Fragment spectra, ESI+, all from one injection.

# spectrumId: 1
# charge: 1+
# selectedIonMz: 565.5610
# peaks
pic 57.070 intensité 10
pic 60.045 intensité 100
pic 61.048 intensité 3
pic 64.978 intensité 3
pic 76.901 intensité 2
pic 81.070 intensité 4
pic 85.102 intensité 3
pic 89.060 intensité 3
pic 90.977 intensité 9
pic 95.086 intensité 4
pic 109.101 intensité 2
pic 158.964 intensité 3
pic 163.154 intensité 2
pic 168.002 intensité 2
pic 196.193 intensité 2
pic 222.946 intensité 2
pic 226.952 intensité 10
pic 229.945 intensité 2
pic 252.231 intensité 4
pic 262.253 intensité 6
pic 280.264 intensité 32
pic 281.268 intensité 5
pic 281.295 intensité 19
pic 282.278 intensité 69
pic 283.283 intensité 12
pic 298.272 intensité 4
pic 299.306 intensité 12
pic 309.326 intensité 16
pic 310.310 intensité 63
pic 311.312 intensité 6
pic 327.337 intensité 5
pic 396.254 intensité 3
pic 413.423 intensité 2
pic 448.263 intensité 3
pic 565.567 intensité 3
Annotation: Fragments with one fitting formula: 60.045 C2H6NO+, 57.070 C4H9+. It comes off at 6.6 min.

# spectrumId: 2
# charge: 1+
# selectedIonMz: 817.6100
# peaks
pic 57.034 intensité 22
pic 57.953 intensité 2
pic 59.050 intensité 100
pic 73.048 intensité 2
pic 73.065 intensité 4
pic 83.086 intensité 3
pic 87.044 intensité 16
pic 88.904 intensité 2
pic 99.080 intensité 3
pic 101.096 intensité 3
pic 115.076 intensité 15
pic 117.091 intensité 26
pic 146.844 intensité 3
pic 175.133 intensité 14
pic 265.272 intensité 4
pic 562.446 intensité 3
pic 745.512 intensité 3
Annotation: Fragments with one fitting formula: 87.044 C4H7O2+, 59.050 C3H7O+, 57.034 C3H5O+. It comes off at 6.7 min.

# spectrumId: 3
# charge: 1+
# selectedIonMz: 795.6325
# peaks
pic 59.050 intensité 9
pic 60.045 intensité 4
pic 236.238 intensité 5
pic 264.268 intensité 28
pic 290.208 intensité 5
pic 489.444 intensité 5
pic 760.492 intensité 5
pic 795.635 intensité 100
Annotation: Fragments with one fitting formula: 60.045 C2H6NO+, 59.050 C3H7O+. It comes off at 6.6 min.

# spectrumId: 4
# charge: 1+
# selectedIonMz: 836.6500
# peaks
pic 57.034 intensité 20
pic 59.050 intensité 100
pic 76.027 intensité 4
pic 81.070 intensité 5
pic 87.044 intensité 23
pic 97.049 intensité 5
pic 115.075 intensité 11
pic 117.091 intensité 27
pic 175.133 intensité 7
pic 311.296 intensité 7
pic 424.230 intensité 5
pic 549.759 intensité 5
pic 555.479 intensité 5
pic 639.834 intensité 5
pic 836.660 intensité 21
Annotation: Fragments with one fitting formula: 87.044 C4H7O2+, 59.050 C3H7O+, 57.034 C3H5O+. It comes off at 6.7 min.

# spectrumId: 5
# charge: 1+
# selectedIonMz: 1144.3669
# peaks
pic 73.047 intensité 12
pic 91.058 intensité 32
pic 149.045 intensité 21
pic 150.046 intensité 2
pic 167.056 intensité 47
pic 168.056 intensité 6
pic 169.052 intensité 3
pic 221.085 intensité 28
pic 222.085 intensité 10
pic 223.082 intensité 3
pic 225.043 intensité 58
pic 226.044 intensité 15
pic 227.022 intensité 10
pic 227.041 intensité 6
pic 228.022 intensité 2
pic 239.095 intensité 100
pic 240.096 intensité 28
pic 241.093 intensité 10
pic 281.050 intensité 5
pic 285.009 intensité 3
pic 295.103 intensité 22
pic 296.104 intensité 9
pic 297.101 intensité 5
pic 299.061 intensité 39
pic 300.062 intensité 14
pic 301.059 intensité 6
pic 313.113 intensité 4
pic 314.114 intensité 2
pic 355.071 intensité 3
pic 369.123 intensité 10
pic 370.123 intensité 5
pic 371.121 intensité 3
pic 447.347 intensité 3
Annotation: Reads as siloxane background ion. It comes off at 6.6 min.

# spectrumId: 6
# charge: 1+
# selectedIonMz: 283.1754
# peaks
pic 64.978 intensité 3
pic 73.029 intensité 43 "C3H5O2+"
pic 87.044 intensité 21 "C4H7O2+"
pic 89.060 intensité 100 "C4H9O2+"
pic 90.063 intensité 3
pic 90.977 intensité 5
pic 131.070 intensité 3
pic 133.086 intensité 66 "C6H13O3+"
pic 151.096 intensité 4
pic 170.030 intensité 4
pic 177.113 intensité 13 "C8H17O4+"
pic 239.149 intensité 48 "C10H23O6+ (loss of C2H4O)"
pic 241.086 intensité 4
pic 242.285 intensité 12
pic 267.143 intensité 6 "C11H23O7+ (loss of CH4)"
Annotation: [M+H]+ of C12H26O7; probably Hexaethylene glycol, OCCOCCOCCOCCOCCOCCO or a near isomer. It comes off at 6.5 min.
Candidates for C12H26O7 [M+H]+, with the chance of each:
- Hexaethylene glycol, OCCOCCOCCOCCOCCOCCO 0.44
- not listed 0.56

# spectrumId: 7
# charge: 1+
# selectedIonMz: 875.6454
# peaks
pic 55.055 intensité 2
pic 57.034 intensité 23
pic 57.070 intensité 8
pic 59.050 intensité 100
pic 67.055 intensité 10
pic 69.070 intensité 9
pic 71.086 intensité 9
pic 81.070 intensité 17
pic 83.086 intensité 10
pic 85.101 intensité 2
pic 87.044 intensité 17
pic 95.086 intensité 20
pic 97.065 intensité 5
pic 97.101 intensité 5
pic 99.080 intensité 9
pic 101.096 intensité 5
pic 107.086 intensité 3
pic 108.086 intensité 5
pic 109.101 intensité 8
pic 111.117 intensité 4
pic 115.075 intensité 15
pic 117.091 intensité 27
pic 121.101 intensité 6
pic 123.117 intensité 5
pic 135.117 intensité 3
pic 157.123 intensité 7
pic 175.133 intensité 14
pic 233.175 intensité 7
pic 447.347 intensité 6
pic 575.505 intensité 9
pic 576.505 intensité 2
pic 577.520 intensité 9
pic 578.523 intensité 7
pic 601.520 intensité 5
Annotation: Fragments with one fitting formula: 157.123 C9H17O2+, 123.117 C9H15+, 121.101 C9H13+, 109.101 C8H13+, 97.101 C7H13+, 95.086 C7H11+, 87.044 C4H7O2+, 83.086 C6H11+, 81.070 C6H9+, 71.086 C5H11+, 69.070 C5H9+, 67.055 C5H7+, 59.050 C3H7O+, 57.070 C4H9+, 57.034 C3H5O+. It comes off at 6.5 min.

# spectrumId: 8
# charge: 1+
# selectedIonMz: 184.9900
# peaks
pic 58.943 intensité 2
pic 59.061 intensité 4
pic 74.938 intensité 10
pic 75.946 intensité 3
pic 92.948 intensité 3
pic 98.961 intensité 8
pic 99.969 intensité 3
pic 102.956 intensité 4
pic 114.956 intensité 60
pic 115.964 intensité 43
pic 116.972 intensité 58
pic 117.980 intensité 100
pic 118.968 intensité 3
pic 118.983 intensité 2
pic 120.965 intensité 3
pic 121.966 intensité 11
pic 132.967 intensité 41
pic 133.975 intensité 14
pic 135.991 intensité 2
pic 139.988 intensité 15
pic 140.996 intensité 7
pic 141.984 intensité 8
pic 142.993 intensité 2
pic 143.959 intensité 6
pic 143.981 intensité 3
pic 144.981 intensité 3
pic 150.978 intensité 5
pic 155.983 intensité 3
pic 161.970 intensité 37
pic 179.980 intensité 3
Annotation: Reads as inorganic or metal-containing ion. It comes off at 6.5 min.

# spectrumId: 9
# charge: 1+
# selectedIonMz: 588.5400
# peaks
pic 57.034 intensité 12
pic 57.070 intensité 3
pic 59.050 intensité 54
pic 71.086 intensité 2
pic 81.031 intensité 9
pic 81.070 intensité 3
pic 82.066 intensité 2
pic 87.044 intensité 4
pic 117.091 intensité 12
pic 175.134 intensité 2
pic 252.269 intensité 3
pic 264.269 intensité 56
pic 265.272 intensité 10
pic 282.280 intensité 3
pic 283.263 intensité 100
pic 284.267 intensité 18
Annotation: Fragments with one fitting formula: 59.050 C3H7O+, 57.034 C3H5O+. It comes off at 6.7 min.

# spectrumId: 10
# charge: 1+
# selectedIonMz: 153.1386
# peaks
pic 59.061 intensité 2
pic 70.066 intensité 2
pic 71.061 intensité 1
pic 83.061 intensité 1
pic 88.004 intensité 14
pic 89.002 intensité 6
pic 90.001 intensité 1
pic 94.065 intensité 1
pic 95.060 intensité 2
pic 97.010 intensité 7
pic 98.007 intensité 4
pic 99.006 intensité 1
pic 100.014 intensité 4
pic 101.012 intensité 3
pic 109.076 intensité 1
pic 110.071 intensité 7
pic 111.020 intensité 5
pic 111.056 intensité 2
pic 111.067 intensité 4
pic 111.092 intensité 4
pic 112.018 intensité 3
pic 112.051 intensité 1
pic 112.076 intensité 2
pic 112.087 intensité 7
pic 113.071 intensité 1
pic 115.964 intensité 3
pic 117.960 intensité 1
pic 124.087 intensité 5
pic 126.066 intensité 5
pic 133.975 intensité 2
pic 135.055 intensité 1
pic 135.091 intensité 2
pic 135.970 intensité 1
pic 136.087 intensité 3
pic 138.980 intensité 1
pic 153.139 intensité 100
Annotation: Ion formula probably C9H17N2+. A better scan would help confirm this. It comes off at 6.7 min.

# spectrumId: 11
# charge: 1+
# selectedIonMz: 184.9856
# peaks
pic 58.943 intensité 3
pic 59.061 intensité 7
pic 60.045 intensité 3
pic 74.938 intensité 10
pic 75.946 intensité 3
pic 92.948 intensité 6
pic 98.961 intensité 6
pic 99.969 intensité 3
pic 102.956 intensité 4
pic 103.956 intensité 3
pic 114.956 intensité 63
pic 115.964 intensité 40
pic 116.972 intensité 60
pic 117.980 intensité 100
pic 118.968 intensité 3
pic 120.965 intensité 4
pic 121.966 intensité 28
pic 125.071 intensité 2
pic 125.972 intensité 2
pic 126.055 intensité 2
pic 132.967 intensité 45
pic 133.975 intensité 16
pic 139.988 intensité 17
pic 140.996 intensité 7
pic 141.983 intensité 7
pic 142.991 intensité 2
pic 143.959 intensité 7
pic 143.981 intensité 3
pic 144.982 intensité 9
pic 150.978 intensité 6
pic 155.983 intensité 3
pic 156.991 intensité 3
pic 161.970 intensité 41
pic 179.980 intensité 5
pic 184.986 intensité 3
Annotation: Reads as inorganic or metal-containing ion. It comes off at 6.7 min.

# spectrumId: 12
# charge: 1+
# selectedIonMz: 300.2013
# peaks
pic 57.967 intensité 3
pic 57.996 intensité 3
pic 64.978 intensité 5
pic 83.919 intensité 3
pic 87.044 intensité 6 "C4H7O2+"
pic 87.977 intensité 34
pic 89.060 intensité 100 "C4H9O2+"
pic 90.063 intensité 3
pic 90.977 intensité 5
pic 104.008 intensité 35
pic 105.004 intensité 4
pic 127.028 intensité 3
pic 133.086 intensité 62 "C6H13O3+"
pic 147.014 intensité 49
pic 148.009 intensité 4
pic 162.999 intensité 3
pic 177.113 intensité 14
pic 178.116 intensité 4
pic 184.889 intensité 4
pic 233.026 intensité 19
pic 255.133 intensité 4
pic 283.175 intensité 46 "C12H27O7+ (loss of NH3)"
pic 284.177 intensité 5
Annotation: Tentatively Hexaethylene glycol, OCCOCCOCCOCCOCCOCCO (C12H26O7, [M+NH4]+). It comes off at 6.7 min.
Candidates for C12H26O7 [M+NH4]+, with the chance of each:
- Hexaethylene glycol, OCCOCCOCCOCCOCCOCCO 0.70
- not listed 0.30

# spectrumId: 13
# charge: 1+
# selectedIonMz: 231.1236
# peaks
pic 82.065 intensité 2
pic 83.061 intensité 29 "C4H7N2+"
pic 87.977 intensité 16
pic 90.977 intensité 10
pic 104.008 intensité 21
pic 105.003 intensité 6
pic 107.061 intensité 12 "C6H7N2+"
pic 118.950 intensité 7
pic 119.957 intensité 4
pic 120.949 intensité 1
pic 120.965 intensité 5
pic 121.973 intensité 9
pic 123.972 intensité 4
pic 124.087 intensité 2
pic 125.071 intensité 2
pic 130.025 intensité 2
pic 136.959 intensité 4
pic 144.988 intensité 2
pic 147.014 intensité 4
pic 147.952 intensité 2
pic 148.087 intensité 26 "C8H10N3+ (loss of C4H5NO)"
pic 149.071 intensité 22 "C8H9N2O+ (loss of C4H6N2)"
pic 149.082 intensité 3 "C7H9N4+ (loss of C5H6O)"
pic 150.066 intensité 56 "C7H8N3O+ (loss of C5H7N)"
pic 162.998 intensité 18
pic 165.963 intensité 15
pic 167.962 intensité 7
pic 172.087 intensité 2
pic 173.030 intensité 2
pic 188.118 intensité 1
pic 188.978 intensité 2
pic 189.114 intensité 16 "C10H13N4+ (loss of C2H2O)"
pic 190.097 intensité 22 "C10H12N3O+ (loss of C2H3N)"
pic 190.134 intensité 2
pic 214.097 intensité 2
pic 231.124 intensité 100 "precursor"
Annotation: Ion formula probably C12H15N4O+. This spectrum alone may not be enough to confirm it. It comes off at 6.6 min.

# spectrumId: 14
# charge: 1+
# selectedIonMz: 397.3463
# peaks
pic 64.978 intensité 3
pic 69.070 intensité 4 "C5H9+"
pic 71.086 intensité 3 "C5H11+"
pic 74.041 intensité 3
pic 80.948 intensité 4
pic 81.070 intensité 19 "C6H9+"
pic 82.093 intensité 3
pic 85.102 intensité 5 "C6H13+"
pic 90.977 intensité 4
pic 95.086 intensité 6 "C7H11+"
pic 102.992 intensité 3
pic 108.140 intensité 3
pic 114.037 intensité 3
pic 121.101 intensité 5 "C9H13+"
pic 125.032 intensité 3
pic 162.998 intensité 4
pic 198.180 intensité 3
pic 397.347 intensité 100 "precursor"
Annotation: Ion formula probably C28H45O+. It comes off at 6.5 min.

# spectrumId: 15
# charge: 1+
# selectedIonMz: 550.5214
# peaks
pic 67.055 intensité 4
pic 81.070 intensité 4
pic 82.066 intensité 6 "C5H8N+"
pic 95.086 intensité 5 "C7H11+"
pic 142.938 intensité 8
pic 248.238 intensité 11 "C17H30N+"
pic 250.253 intensité 27 "C17H32N+"
pic 251.256 intensité 5
pic 262.253 intensité 100 "C18H32N+"
pic 263.256 intensité 19
pic 264.269 intensité 14 "C18H34N+"
pic 280.263 intensité 12 "C18H34NO+"
pic 532.508 intensité 5 "C35H66NO2+ (loss of H2O)"
pic 533.512 intensité 4
Annotation: A weak lead: Cer 35:2;O2, C35H67NO3, [M+H]+. It comes off at 6.7 min.

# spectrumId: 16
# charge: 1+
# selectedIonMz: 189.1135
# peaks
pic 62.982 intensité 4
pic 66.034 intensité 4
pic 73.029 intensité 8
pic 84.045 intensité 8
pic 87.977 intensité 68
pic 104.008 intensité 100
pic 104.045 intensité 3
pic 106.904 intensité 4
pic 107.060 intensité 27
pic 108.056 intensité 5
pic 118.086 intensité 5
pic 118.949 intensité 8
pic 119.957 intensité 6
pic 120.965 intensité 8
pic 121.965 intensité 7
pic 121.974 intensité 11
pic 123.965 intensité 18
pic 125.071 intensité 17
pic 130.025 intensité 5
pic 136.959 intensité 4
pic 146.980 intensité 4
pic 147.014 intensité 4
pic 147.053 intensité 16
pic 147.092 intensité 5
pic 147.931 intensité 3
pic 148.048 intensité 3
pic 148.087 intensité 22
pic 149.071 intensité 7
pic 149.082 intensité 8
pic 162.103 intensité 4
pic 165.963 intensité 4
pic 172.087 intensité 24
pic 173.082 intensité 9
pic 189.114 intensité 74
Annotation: Ion formula probably C10H13N4+. Much of the strong signal is not assigned to this ion. It comes off at 6.7 min.

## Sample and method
Source: Homo sapiens
Acquired on: Q Exactive
Material: feces
Method: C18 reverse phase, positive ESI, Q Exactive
Time: day 1
Extract: ethanol-water (9:1)
